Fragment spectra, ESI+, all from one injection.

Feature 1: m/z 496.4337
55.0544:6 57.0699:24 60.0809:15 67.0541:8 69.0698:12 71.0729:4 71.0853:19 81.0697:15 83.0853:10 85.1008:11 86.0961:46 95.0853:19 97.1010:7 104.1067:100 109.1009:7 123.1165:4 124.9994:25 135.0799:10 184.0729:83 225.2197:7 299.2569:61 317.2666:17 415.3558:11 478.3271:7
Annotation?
Low-mass fragments fit 109.1009 C8H13+, 104.1067 C5H14NO+, 97.1010 C7H13+, 95.0853 C7H11+, 86.0961 C5H12N+, 85.1008 C6H13+, 83.0853 C6H11+, 81.0697 C6H9+, 71.0853 C5H11+, 69.0698 C5H9+, 67.0541 C5H7+, 60.0809 C3H10N+, 57.0699 C4H9+, 55.0544 C4H7+. Often a marker: 104.1067 (choline); isomers are possible. RT 7.8 min.

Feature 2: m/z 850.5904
67.0545:28[C5H7+] 81.0700:10[C6H9+] 91.0544:5[C7H7+] 105.0702:7[C8H9+] 107.0857:9[C8H11+] 109.1014:100[C8H13+] 127.1120:78[C8H15O+] 133.1014:21[C10H13+] 151.1124:15[C10H15O+] 169.1225:20[C10H17O2+] 187.1334:48[C10H19O3+] 674.7724:5
What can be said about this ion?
Likely formula C44H80O14 ([M+NH4]+, ion C44H84NO14+). RT 8.6 min.
Ranked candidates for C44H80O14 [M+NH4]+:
- 15% CCCCCC(O)CC(O)CC(=O)OC(CCCCC)CC(O)CC(=O)OC(CCCCC)CC(O)CC(=O)OC(CCCCC)CC(CC(=O)OCC)OC(C)=O (in silico)
- 85% something else

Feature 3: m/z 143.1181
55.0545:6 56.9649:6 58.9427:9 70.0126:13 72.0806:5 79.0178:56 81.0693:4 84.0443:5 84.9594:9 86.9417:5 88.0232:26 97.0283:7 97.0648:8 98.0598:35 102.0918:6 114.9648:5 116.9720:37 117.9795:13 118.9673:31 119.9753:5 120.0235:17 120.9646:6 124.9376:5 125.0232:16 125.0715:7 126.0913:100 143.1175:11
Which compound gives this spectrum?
The ion is C7H15N2O+. Possibly formed in the source. Much of the strong signal is not assigned to this ion. RT 1.1 min.

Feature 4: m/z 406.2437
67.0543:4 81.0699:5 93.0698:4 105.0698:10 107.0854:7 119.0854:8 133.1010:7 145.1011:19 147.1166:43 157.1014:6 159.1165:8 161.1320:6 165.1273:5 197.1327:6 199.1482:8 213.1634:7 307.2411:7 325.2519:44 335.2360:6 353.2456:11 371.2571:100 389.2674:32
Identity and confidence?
Low-mass fragments fit 165.1273 C11H17O+, 161.1320 C12H17+, 159.1165 C12H15+, 157.1014 C12H13+, 147.1166 C11H15+, 145.1011 C11H13+, 133.1010 C10H13+, 119.0854 C9H11+, 107.0854 C8H11+, 105.0698 C8H9+, 81.0699 C6H9+. RT 6.7 min.

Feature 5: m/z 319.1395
70.0651:9[C4H8N+] 72.0807:18[C4H10N+] 74.0600:6[C3H8NO+] 84.0805:7[C5H10N+] 86.0960:8[C5H12N+] 87.0552:22[C3H7N2O+] 118.0648:7[C8H8N+] 130.0651:62[C9H8N+] 132.0805:13[C9H10N+] 144.0681:6 144.0804:16[C10H10N+] 146.0598:68[C9H8NO+] 154.0652:11[C11H8N+] 159.0919:16[C10H11N2+] 169.0762:11[C11H9N2+] 170.0600:11[C11H8NO+] 171.0917:16[C11H11N2+] 188.0703:100[C11H10NO2+] 197.0699:6[C12H9N2O+] 205.0973:16[C11H13N2O2+] 216.1121:7[C12H14N3O+] 243.0761:14[C13H11N2O3+ loss of C2H8N2O] 260.1025:20[C13H14N3O3+ loss of C2H5NO] 273.1352:6[C14H17N4O2+ loss of CH2O2] 284.1017:10[C15H14N3O3+ loss of H2O + NH3] 285.0871:44 302.1126:53[C15H16N3O4+ loss of NH3] 319.1400:24[C15H19N4O4+ (precursor)]
Identity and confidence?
[M+H]+ of C15H18N4O4; probably Asn-Trp, NC(=O)CC(N)C(=O)NC(Cc1c[nH]c2ccccc12)C(=O)O or a near isomer. Class: Carboxylic acids and derivatives. RT 3.4 min.
Ranked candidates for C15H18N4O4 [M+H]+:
- 72% Asn-Trp, NC(=O)CC(N)C(=O)NC(Cc1c[nH]c2ccccc12)C(=O)O
- 28% something else

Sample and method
Sample origin: Mus musculus
Acquired on: Q Exactive
Data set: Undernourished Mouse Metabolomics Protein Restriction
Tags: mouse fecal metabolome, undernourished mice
